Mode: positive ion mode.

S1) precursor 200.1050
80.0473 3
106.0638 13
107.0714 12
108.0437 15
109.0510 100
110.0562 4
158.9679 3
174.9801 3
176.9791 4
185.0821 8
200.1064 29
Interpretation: Tentatively 3-(4-methylanilino)phenol, Cc1ccc(Nc2cccc(O)c2)cc1 or a related isomer (C13H13NO, [M+H]+). Likely class: Benzene and substituted derivatives. It comes off at 5.1 min.
Annotated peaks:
- m/z 106.0638 C7H8N+ (C6H6O lost)
- m/z 108.0437 C6H6NO+ (C7H8 lost)
- m/z 200.1064 precursor

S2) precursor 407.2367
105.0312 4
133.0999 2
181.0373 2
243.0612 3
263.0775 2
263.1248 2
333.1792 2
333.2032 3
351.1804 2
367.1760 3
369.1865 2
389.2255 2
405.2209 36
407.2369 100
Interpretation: Formula candidates: C18H35N2O8+ (70% of fragment height). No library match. It comes off at 5.1 min.

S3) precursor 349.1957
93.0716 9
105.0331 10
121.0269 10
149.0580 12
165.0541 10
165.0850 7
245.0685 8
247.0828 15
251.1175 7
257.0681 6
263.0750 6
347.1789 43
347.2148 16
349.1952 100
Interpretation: Small ions: 93.0716 C7H9+. Formula: undetermined. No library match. It comes off at 5.2 min.

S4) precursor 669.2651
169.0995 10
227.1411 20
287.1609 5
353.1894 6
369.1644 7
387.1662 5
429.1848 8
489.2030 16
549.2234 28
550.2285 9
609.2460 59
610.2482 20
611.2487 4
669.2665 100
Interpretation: Best ion formula, uncertain: C30H46NaO15+. A better scan would help confirm this. It comes off at 5.3 min.
Annotated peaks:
- m/z 287.1609 C16H24NaO3+
- m/z 369.1644 C20H26NaO5+
- m/z 429.1848 C22H30NaO7+
- m/z 489.2030 C22H33O12+
- m/z 549.2234 C24H37O14+
- m/z 609.2460 C28H42NaO13+ (C2H4O2 lost)
- m/z 669.2665 precursor

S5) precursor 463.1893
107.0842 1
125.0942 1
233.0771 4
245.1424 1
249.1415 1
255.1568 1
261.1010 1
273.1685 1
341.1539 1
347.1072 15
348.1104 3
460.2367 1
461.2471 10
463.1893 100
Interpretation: Best ion formula, uncertain: C22H32NaO9+. A better scan would help confirm this. It comes off at 5.3 min.
Annotated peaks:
- m/z 125.0942 C6H14NaO+
- m/z 233.0771 C11H14NaO4+
- m/z 341.1539 C15H26NaO7+
- m/z 347.1072 C16H20NaO7+
- m/z 463.1893 precursor

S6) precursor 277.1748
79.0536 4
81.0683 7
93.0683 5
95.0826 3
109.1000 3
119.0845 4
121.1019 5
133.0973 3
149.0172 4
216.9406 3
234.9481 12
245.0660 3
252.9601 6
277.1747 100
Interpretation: Best ion formula, uncertain: C15H26NaO3+. A better scan would help confirm this. It comes off at 5.3 min.

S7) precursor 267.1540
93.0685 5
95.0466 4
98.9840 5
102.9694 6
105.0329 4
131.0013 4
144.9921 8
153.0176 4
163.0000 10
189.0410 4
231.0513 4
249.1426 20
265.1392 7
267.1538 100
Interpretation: Best ion formula, uncertain: C13H24NaO4+. A better scan would help confirm this. It comes off at 5.3 min.

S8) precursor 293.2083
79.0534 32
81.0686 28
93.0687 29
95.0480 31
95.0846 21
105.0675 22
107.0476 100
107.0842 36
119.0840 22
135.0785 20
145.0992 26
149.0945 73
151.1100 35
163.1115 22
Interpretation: Best ion formula, uncertain: C18H29O3+. A better scan would help confirm this. It comes off at 5.4 min.
Annotated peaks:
- m/z 79.0534 C6H7+
- m/z 81.0686 C6H9+
- m/z 93.0687 C7H9+
- m/z 95.0480 C6H7O+
- m/z 95.0846 C7H11+
- m/z 107.0476 C7H7O+
- m/z 107.0842 C8H11+
- m/z 119.0840 C9H11+
- m/z 149.0945 C10H13O+
- m/z 163.1115 C11H15O+

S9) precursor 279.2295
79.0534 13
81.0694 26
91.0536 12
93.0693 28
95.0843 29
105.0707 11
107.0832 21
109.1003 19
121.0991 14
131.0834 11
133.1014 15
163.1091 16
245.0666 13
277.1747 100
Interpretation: Best ion formula, uncertain: C18H31O2+. A better scan would help confirm this. It comes off at 5.4 min.

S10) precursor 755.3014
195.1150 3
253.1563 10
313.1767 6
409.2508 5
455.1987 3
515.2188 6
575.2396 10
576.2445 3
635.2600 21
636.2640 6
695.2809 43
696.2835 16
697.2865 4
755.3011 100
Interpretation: Neutral losses: C2H4O2 to 695.2809, C6H12O6 to 575.2396. Formula: undetermined. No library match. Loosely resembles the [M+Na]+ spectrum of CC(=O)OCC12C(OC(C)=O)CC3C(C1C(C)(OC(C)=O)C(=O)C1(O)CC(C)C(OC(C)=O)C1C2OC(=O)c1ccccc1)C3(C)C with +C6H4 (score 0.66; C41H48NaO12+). It comes off at 5.5 min.

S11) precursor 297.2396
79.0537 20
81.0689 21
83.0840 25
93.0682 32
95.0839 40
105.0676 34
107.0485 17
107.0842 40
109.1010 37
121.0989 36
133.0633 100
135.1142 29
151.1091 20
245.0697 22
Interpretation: The ion is C18H33O3+. A better scan would help confirm this. It comes off at 5.5 min.
Annotated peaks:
- m/z 79.0537 C6H7+
- m/z 81.0689 C6H9+
- m/z 83.0840 C6H11+
- m/z 93.0682 C7H9+
- m/z 95.0839 C7H11+
- m/z 107.0485 C7H7O+
- m/z 107.0842 C8H11+
- m/z 109.1010 C8H13+
- m/z 133.0633 C9H9O+

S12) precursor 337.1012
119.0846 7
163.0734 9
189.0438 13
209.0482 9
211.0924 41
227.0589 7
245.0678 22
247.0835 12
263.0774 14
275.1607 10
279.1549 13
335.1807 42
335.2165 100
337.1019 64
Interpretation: Best ion formula, uncertain: C18H18NaO5+. This ion alone may not settle the call. Much of the strong signal is not assigned to this ion. It comes off at 5.5 min.

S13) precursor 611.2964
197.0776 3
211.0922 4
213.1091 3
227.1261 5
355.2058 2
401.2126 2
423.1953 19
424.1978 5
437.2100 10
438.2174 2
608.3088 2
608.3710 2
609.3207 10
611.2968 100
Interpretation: Best ion formula, uncertain: C29H48NaO12+. It comes off at 5.6 min.
Annotated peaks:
- m/z 197.0776 C8H14NaO4+
- m/z 211.0922 C9H16NaO4+
- m/z 213.1091 C9H18NaO4+
- m/z 355.2058 C17H32NaO6+
- m/z 401.2126 C18H34NaO8+
- m/z 423.1953 C20H32NaO8+
- m/z 437.2100 C21H34NaO8+

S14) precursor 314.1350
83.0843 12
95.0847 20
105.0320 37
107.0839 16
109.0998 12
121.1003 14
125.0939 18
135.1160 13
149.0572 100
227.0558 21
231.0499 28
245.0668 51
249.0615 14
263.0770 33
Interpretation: Small ions: 83.0843 C6H11+. Formula candidates: C13H20N3O6+ (89% of fragment height). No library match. It comes off at 5.6 min.

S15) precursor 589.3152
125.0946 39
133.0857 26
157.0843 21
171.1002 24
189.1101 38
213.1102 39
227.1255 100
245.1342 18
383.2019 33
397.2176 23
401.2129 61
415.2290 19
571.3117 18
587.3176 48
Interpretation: Best ion formula, uncertain: C29H49O12+. It comes off at 5.6 min.
Annotated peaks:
- m/z 125.0946 C8H13O+
- m/z 133.0857 C6H13O3+
- m/z 157.0843 C8H13O3+
- m/z 171.1002 C9H15O3+
- m/z 189.1101 C9H17O4+
- m/z 213.1102 C11H17O4+
- m/z 227.1255 C12H19O4+
- m/z 245.1342 C19H17+
- m/z 401.2129 C20H33O8+
- m/z 415.2290 C21H35O8+
- m/z 571.3117 C29H47O11+ (H2O lost)

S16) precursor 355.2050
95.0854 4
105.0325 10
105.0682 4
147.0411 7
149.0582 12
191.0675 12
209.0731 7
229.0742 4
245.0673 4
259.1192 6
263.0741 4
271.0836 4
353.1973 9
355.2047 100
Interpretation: Formula: undetermined. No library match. It comes off at 5.6 min.

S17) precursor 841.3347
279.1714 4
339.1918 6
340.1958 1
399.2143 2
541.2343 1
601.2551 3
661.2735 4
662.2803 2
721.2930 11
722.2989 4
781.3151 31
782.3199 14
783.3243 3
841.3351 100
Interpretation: Neutral losses: C2H4O2 to 781.3151, C6H12O6 to 661.2735. Formula: undetermined. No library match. It comes off at 5.7 min.

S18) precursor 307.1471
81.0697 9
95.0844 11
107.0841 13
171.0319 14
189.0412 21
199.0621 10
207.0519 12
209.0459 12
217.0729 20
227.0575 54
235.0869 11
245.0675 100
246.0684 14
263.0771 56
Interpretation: Formula: undetermined. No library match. It comes off at 5.7 min.

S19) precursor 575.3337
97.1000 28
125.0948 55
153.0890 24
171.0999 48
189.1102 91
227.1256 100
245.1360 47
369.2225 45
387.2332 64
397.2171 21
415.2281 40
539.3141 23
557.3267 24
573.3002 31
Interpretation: Neutral losses: H2O to 557.3267, 2 H2O to 539.3141. Small ions: 97.1000 C7H13+. Formula: undetermined. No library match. It comes off at 5.7 min.

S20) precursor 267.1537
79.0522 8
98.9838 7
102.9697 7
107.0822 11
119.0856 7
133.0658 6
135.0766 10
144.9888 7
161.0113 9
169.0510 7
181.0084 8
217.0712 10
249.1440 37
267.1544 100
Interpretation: Best ion formula, uncertain: C13H24NaO4+. A better scan would help confirm this. It comes off at 5.8 min.
Annotated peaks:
- m/z 119.0856 C9H11+
- m/z 133.0658 C9H9O+
- m/z 135.0766 C7H12NaO+
- m/z 249.1440 C13H22NaO3+ (H2O lost)
- m/z 267.1544 precursor
Ranked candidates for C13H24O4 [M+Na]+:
- Brassylic acid, O=C(O)CCCCCCCCCCCC(=O)O: 0.14
- 7-Megastigmene-3,5,6,9-tetraol, CC(O)C=CC1(O)C(C)(C)CC(O)CC1(C)O: 0.03
- not listed: 0.83

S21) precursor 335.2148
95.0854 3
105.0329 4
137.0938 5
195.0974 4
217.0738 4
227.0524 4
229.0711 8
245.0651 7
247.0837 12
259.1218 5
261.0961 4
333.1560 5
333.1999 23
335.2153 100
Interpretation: Best ion formula, uncertain: C20H29O4+. The selected precursor is its M+2 isotope peak. It comes off at 5.8 min.

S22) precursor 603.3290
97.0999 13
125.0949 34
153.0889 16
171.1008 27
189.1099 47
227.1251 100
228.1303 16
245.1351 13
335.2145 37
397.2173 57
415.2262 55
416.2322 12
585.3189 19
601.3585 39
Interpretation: Neutral losses: H2O to 585.3189. Small ions: 97.0999 C7H13+. Formula: undetermined. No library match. It comes off at 5.8 min.

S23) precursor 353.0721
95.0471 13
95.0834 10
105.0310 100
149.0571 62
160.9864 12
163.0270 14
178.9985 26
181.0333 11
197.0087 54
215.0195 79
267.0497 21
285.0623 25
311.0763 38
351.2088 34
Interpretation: Formula candidates: C13H13N4O8+ (78% of fragment height). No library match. It comes off at 6.0 min.

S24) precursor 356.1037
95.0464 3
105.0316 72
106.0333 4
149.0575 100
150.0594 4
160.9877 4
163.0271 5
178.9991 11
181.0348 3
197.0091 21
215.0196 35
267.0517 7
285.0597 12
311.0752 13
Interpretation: Formula candidates: C15H19FN3O4S+ (100% of fragment height). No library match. It comes off at 6.1 min.

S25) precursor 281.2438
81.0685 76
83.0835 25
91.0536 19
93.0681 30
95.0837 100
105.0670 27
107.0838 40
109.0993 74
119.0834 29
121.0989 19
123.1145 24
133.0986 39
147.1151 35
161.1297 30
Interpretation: Formula: undetermined. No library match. It comes off at 6.1 min.

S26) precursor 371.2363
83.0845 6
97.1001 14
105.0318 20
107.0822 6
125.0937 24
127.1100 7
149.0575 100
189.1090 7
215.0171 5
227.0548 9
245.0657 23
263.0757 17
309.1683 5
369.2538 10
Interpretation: Small ions: 97.1001 C7H13+, 83.0845 C6H11+. Formula: undetermined. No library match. It comes off at 6.1 min.

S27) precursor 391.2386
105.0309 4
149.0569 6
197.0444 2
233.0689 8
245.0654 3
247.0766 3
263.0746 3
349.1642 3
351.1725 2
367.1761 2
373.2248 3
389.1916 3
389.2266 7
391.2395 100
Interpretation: Neutral losses: H2O to 373.2248. Formula candidates: C17H35N4O4S+ (59% of fragment height). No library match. It comes off at 6.2 min.

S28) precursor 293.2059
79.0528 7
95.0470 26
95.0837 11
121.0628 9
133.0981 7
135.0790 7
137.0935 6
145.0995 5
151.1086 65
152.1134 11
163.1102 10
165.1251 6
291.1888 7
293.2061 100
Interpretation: Formula candidates: C13H29N2O5+ (81% of fragment height). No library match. It comes off at 6.2 min.

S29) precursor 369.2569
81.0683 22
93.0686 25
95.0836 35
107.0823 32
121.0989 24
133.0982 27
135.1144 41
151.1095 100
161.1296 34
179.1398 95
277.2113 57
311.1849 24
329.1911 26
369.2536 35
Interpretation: Formula: undetermined. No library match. It comes off at 6.3 min.

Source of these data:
Organism or sample type: Homo sapiens
Acquired on: impact
Method: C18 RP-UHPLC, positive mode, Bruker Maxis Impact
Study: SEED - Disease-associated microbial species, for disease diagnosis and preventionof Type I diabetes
